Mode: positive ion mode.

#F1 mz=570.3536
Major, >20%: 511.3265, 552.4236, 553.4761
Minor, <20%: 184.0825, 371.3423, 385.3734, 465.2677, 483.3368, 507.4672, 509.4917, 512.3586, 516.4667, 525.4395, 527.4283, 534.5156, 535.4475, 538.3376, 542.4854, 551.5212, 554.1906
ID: The ion is C28H54NNaO7P+. A better scan would help confirm this. Much of the strong signal is not assigned to this ion. Eluted at 21.1 min.

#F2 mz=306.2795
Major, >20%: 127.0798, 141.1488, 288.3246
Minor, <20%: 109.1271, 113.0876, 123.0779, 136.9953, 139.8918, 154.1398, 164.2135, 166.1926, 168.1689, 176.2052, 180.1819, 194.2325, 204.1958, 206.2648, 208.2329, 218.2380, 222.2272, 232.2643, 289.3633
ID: The ion is C20H36NO+. A better scan would help confirm this. Much of the strong signal is not assigned to this ion. Eluted at 21.1 min.

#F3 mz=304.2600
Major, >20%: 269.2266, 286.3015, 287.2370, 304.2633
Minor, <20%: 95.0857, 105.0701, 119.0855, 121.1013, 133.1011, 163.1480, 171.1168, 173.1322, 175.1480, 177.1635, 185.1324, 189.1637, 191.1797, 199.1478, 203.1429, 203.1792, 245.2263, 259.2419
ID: Ion formula probably C20H34NO+. Eluted at 21.1 min.
Peak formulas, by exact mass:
105.0701 = C8H9+
119.0855 = C9H11+
121.1013 = C9H13+
133.1011 = C10H13+
163.1480 = C12H19+
175.1480 = C13H19+
177.1635 = C13H21+
189.1637 = C14H21+
191.1797 = C14H23+
203.1792 = C15H23+
245.2263 = C18H29+ (C2H5NO lost)
259.2419 = C19H31+ (CH3NO lost)
269.2266 = C20H29+ (H2O + NH3 lost)
287.2370 = C20H31O+ (NH3 lost)
304.2633 = C20H34NO+ precursor

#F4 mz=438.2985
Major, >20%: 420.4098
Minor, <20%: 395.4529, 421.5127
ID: Ion formula probably C21H45NO6P+. A better scan would help confirm this. Much of the strong signal is not assigned to this ion. Eluted at 21.2 min.

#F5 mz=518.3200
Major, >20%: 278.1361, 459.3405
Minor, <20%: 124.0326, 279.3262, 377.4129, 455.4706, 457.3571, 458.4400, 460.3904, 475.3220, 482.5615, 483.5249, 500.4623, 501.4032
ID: The ion is C24H50NNaO7P+. A better scan would help confirm this. Much of the strong signal is not assigned to this ion. Eluted at 21.3 min.

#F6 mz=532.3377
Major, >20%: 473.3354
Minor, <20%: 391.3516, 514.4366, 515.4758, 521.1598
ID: Ranked ion formulas (unconfirmed): C27H51NO7P+ (score 0.10, explains 70%). Eluted at 21.3 min.

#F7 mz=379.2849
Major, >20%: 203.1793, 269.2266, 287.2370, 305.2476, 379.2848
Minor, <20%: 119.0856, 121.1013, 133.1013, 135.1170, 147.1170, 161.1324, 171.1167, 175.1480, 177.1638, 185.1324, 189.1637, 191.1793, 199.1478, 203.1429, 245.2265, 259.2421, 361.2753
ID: Ion C23H39O4+, likely [M+H]+ of C23H38O4; structure open. Likely class: Glycerolipids. Eluted at 21.4 min.
Peak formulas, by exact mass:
119.0856 = C9H11+
121.1013 = C9H13+
133.1013 = C10H13+
135.1170 = C10H15+
147.1170 = C11H15+
161.1324 = C12H17+
171.1167 = C13H15+
175.1480 = C13H19+
177.1638 = C13H21+
185.1324 = C14H17+
189.1637 = C14H21+
191.1793 = C14H23+
199.1478 = C15H19+
203.1429 = C14H19O+
203.1793 = C15H23+
245.2265 = C18H29+
259.2421 = C19H31+
269.2266 = C20H29+
287.2370 = C20H31O+ (C3H8O3 lost)
305.2476 = C20H33O2+ (C3H6O2 lost)
361.2753 = C23H37O3+ (H2O lost)
379.2848 = C23H39O4+ precursor

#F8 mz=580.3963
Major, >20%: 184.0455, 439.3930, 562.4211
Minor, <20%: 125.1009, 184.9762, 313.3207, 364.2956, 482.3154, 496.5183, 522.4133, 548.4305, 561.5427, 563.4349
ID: Ion formula probably C29H59NO8P+. Eluted at 21.4 min.

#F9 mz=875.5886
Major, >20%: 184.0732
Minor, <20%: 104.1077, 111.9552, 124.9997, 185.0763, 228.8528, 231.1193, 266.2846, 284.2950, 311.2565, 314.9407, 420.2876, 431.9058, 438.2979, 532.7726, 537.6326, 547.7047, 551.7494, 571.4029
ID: A weak lead: LPE O-16:1, C21H44NO6P, [2M+H]+. This ion alone may not settle the call. Eluted at 21.4 min.
Peak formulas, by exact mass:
184.0732 = C5H15NO4P+
266.2846 = C18H36N+
284.2950 = C18H38NO+

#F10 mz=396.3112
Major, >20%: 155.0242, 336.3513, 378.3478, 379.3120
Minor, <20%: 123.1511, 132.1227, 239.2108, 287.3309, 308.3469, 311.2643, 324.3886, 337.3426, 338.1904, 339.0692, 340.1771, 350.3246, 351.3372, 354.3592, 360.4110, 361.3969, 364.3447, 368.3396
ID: Ion formula probably C23H42NO4+. Much of the strong signal is not assigned to this ion. Eluted at 21.5 min.

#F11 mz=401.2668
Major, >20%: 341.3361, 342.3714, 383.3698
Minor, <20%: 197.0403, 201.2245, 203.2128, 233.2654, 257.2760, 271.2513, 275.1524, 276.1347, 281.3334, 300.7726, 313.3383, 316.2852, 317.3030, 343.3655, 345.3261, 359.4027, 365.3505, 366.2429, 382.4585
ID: Ion formula probably C23H38NaO4+. This ion alone may not settle the call. Eluted at 21.5 min.

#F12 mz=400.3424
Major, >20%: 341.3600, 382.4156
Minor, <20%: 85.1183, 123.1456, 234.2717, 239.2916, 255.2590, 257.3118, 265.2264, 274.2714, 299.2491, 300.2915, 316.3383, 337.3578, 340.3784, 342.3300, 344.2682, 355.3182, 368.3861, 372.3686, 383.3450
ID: Ion formula probably C23H46NO4+. Eluted at 21.6 min.

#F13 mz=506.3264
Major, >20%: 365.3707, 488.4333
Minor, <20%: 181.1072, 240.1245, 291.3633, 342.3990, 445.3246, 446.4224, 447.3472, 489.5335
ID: The ion is C25H49NO7P+. A better scan would help confirm this. Much of the strong signal is not assigned to this ion. Eluted at 21.6 min.

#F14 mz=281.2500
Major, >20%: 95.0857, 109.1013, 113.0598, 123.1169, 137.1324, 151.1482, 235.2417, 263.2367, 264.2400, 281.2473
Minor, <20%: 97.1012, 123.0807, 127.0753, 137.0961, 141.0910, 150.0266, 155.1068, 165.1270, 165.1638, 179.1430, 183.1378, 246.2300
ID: Ion formula probably C18H33O2+. Eluted at 21.7 min.
Peak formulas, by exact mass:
95.0857 = C7H11+
97.1012 = C7H13+
109.1013 = C8H13+
113.0598 = C6H9O2+
123.0807 = C8H11O+
123.1169 = C9H15+
127.0753 = C7H11O2+
137.0961 = C9H13O+
137.1324 = C10H17+
141.0910 = C8H13O2+
151.1482 = C11H19+
155.1068 = C9H15O2+
165.1270 = C11H17O+
165.1638 = C12H21+
179.1430 = C12H19O+
183.1378 = C11H19O2+ (C7H14 lost)
235.2417 = C17H31+ (CH2O2 lost)
263.2367 = C18H31O+ (H2O lost)
281.2473 = C18H33O2+ precursor

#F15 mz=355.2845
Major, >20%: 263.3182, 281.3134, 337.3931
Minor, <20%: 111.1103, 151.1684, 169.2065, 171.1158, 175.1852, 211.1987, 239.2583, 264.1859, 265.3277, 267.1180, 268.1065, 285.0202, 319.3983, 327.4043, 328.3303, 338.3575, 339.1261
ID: The ion is C21H39O4+. A better scan would help confirm this. Much of the strong signal is not assigned to this ion. Eluted at 21.7 min.

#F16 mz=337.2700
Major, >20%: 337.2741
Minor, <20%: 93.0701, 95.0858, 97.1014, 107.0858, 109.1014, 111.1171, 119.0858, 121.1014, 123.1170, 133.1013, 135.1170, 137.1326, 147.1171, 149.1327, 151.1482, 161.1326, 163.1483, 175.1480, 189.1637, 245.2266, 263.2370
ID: Likely the lipid MG 18:2 (C21H38O4, [M+H-H2O]+). Eluted at 21.7 min.
Peak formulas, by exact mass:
93.0701 = C7H9+
95.0858 = C7H11+
97.1014 = C7H13+
107.0858 = C8H11+
109.1014 = C8H13+
111.1171 = C8H15+
119.0858 = C9H11+
121.1014 = C9H13+
123.1170 = C9H15+
133.1013 = C10H13+
135.1170 = C10H15+
137.1326 = C10H17+
147.1171 = C11H15+
149.1327 = C11H17+
151.1482 = C11H19+
161.1326 = C12H17+
163.1483 = C12H19+
175.1480 = C13H19+
189.1637 = C14H21+
245.2266 = C18H29+ (C3H8O3 lost)
263.2370 = C18H31O+ (C3H6O2 lost)
337.2741 = C21H37O3+ precursor

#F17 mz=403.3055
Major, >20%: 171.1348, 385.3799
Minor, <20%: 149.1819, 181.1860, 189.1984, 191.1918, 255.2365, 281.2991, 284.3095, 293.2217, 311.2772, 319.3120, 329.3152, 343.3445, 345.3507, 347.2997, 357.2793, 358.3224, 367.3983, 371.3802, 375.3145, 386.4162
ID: Ion formula probably C22H43O6+. Much of the strong signal is not assigned to this ion. Eluted at 21.8 min.

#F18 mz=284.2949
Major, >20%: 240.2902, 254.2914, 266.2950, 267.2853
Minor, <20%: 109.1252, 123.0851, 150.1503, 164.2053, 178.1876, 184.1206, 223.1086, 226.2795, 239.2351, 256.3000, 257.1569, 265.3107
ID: Ion formula probably C18H38NO+. Eluted at 21.8 min.

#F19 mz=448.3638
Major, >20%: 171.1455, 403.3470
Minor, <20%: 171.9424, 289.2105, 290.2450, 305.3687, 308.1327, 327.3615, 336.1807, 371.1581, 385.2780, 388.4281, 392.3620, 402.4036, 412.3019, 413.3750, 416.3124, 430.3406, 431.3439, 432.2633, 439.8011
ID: Ion formula probably C24H50NO6+. A better scan would help confirm this. Much of the strong signal is not assigned to this ion. Eluted at 21.8 min.

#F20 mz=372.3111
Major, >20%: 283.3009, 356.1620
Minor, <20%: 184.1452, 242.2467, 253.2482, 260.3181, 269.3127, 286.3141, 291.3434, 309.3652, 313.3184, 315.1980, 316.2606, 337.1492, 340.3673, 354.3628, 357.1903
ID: Ion formula probably C21H42NO4+. Much of the strong signal is not assigned to this ion. Eluted at 21.8 min.

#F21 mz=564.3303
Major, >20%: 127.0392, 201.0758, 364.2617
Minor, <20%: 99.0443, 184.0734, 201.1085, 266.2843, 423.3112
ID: A weak lead: PE O-22:3;O2, C27H50NO9P, [M+H]+. Eluted at 21.9 min.
Peak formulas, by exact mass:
99.0443 = C5H7O2+
127.0392 = C6H7O3+
184.0734 = C5H15NO4P+
201.0758 = C9H13O5+
266.2843 = C18H36N+

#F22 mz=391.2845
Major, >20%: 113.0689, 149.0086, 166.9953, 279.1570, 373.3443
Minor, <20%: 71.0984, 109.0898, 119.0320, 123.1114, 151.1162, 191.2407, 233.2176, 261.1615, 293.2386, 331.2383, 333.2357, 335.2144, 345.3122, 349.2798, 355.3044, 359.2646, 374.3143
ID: The ion is C24H39O4+. A better scan would help confirm this. Much of the strong signal is not assigned to this ion. Eluted at 22.0 min.

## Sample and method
Species: Mus musculus; MERS coronavirus
Mass spectrometer: LTQ Orbitrap Velos
This injection: material: lung; dose: 5x10^4 pfu; strain: C57BL/6J-hDPP4; method: lipidomics LC-MS/MS positive mode, LTQ Orbitrap Velos, HSS T3; treatment: icMERS-CoV MA1 infection, 5x10^4 pfu; time: day 2
Study: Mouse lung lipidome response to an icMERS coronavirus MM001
Tags: omics, lipidomics, MERS-CoV, CoronaMassKB
